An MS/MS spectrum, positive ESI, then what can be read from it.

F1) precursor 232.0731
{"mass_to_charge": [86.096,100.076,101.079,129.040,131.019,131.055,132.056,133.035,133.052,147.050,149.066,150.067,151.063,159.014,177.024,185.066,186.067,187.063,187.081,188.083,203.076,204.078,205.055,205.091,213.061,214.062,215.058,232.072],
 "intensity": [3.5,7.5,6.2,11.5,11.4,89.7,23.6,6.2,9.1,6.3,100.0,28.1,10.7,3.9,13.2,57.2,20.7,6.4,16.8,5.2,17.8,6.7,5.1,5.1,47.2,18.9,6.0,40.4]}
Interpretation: Best ion formula, uncertain: C11H15KNO2+. Another ion of the same compound would help confirm this. Some main peaks are unassigned, so the spectrum may be mixed. RT 0.4 min.

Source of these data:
Organism or sample type: Homo sapiens
Instrument: Q Exactive
Study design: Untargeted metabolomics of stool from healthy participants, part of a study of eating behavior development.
Extract: ethanol-water (9:1)
Method: C18 RP-UHPLC, Q Exactive, positive mode
Material: stool
Clinical group: healthy
Title: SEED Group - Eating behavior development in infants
